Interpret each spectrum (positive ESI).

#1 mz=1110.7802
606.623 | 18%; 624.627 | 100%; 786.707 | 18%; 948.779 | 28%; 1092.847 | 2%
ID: [M+H]+ of C58H111NO18; a weak lead is CCCCCCCCCCCCCCCCCCCCCC(=O)NC(COC1OC(COC2OC(CO)C(OC3OC(CO)C(O)C(O)C3O)C(O)C2O)C(O)C(O)C1O)C(O)CCCCCCCCCCCCCCC or something close to it. Estimated probability 0.51. It comes off at 53.9 min.
Ranked candidates for C58H111NO18 [M+H]+: CCCCCCCCCCCCCCCCCCCCCC(=O)NC(COC1OC(COC2OC(CO)C(OC3OC(CO)C(O)C(O)C3O)C(O)C2O)C(O)C(O)C1O)C(O)CCCCCCCCCCCCCCC 29%; Gb3Cer d18:0/22:0, CCCCCCCCCCCCCCCCCCCCCC(=O)NC(COC1OC(CO)C(OC2OC(CO)C(OC3OC(CO)C(O)C(O)C3O)C(O)C2O)C(O)C1O)C(O)CCCCCCCCCCCCCCC 15%; iGb3Cer d18:0/22:0, CCCCCCCCCCCCCCCCCCCCCC(=O)NC(COC1OC(CO)C(OC2OC(CO)C(O)C(OC3OC(CO)C(O)C(O)C3O)C2O)C(O)C1O)C(O)CCCCCCCCCCCCCCC 5%; CCCCCCCCCCCCCCCCCCCCCCCCCCCCCCCCCCCC(O)C(COC1OC(CO)C(OC2OC(CO)C(OC3OC(CO)C(O)C(O)C3O)C(O)C2O)C(O)C1O)NC(C)=O 3%; not listed 48%
Peak assignments: 624.627: C40H82NO3+; 786.707: C51H94O5+•

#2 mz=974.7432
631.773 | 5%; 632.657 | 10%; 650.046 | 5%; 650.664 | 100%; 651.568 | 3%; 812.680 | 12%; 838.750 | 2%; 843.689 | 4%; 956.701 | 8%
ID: Best ion formula, uncertain: C54H104NO13+. A better scan would help confirm this. It comes off at 53.9 min.

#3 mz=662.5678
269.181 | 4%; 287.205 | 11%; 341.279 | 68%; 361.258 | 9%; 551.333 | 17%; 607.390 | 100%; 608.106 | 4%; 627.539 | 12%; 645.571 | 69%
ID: Composition C41H76NO5+; not identified further. A better scan would help confirm this. Some main peaks are unassigned, so the spectrum may be mixed. It comes off at 54.0 min.

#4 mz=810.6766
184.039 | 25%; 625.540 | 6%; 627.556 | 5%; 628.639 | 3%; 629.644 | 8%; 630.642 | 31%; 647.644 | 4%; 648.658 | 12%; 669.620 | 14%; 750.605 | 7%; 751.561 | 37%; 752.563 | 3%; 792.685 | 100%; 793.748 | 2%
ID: Best ion formula, uncertain: C48H92NO8+. Some main peaks are unassigned, so the spectrum may be mixed. It comes off at 54.0 min.

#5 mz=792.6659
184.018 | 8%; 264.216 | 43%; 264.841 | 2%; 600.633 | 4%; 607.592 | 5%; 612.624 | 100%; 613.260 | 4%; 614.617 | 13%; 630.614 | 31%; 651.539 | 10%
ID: A weak lead: HexCer 42:2;O2, C48H91NO8, [M+H-H2O]+. A better scan would help confirm this. Estimated probability 0.53. It comes off at 54.1 min.
Peak assignments: 264.216: C13H30NO4+; 612.624: C39H82NO3+; 630.614: C42H80NO2+; 651.539: C39H73NO6+•

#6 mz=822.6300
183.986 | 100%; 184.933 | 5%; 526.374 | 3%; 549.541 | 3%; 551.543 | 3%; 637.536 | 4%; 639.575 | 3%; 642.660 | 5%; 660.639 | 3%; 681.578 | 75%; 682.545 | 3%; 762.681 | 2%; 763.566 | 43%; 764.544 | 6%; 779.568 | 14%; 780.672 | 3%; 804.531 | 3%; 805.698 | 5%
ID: Best ion formula, uncertain: C48H89NO7P+. A better scan would help confirm this. It comes off at 54.1 min.

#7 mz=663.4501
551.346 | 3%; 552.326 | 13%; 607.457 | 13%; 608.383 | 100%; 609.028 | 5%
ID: Composition C42H64O4P+; not identified further. A better scan would help confirm this. Some main peaks are unassigned, so the spectrum may be mixed. It comes off at 54.3 min.

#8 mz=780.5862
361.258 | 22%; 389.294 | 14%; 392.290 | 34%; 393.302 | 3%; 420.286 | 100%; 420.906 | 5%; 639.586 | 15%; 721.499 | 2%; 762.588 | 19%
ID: Best ion formula, uncertain: C45H83NO7P+. A better scan would help confirm this. Estimated probability 0.77. It comes off at 54.4 min.
Peak assignments: 361.258: C22H35NO3+•; 392.290: C20H43NO4P+

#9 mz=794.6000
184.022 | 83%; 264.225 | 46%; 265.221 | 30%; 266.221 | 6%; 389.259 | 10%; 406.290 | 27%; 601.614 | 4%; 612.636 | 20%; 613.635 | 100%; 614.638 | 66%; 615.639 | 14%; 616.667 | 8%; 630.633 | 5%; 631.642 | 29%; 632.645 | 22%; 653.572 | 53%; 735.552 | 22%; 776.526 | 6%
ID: Best ion formula, uncertain: C46H85NO7P+. A better scan would help confirm this. It comes off at 54.4 min.

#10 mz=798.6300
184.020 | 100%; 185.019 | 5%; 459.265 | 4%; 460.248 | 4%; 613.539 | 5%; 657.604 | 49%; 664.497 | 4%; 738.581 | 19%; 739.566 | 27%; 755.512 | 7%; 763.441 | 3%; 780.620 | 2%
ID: Best ion formula, uncertain: C44H90NNaO7P+. This ion alone may not settle the call. It comes off at 54.5 min.

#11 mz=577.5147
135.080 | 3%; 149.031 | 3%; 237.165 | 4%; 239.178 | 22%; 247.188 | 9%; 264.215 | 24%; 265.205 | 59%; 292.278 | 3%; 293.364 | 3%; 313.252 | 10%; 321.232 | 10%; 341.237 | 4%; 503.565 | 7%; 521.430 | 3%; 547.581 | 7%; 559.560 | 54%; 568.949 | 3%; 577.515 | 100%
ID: Composition C37H69O4+; not identified further. A better scan would help confirm this. Some main peaks are unassigned, so the spectrum may be mixed. It comes off at 54.5 min.

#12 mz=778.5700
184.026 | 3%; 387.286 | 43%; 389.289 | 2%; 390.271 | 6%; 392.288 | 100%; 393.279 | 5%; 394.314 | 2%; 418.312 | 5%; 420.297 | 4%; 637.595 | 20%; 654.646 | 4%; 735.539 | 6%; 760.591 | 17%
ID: Composition C45H81NO7P+; not identified further. It comes off at 54.6 min.

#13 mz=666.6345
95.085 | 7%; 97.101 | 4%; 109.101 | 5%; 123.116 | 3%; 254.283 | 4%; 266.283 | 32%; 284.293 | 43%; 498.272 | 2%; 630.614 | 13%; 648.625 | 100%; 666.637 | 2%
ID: A weak lead: Cer 42:1;O3, C42H83NO4, [M+H]+. Estimated probability 0.61. It comes off at 54.6 min.
Peak assignments: 95.085: C7H11+; 109.101: C8H13+; 266.283: C18H36N+; 284.293: C18H38NO+; 630.614: C42H80NO2+; 648.625: C42H82NO3+; 666.637: precursor

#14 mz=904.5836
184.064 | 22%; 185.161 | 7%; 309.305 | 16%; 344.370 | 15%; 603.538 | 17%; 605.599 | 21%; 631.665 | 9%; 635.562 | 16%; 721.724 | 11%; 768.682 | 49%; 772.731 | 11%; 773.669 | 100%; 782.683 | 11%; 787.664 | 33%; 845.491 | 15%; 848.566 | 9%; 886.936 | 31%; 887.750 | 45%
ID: Best ion formula, uncertain: C47H87NO13P+. A better scan would help confirm this. Some main peaks are unassigned, so the spectrum may be mixed. It comes off at 54.6 min.

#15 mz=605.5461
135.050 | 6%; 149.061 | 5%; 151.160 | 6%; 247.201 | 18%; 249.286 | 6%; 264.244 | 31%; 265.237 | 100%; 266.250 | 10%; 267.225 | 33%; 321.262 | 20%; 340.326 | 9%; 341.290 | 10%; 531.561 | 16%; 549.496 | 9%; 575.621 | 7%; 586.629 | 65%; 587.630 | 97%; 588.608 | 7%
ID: Composition C39H73O4+; not identified further. A better scan would help confirm this. It comes off at 54.7 min.

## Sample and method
Organism or sample type: Homo sapiens
Acquired on: LTQ Orbitrap Velos
Preparation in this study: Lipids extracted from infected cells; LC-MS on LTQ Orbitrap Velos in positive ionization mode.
Sample: treatment: icSARS-CoV infection; strain: 2B4; material: cells; time: 72 h post-infection; method: lipidomics, positive ionization, LTQ Orbitrap Velos; dose: MOI 5
Data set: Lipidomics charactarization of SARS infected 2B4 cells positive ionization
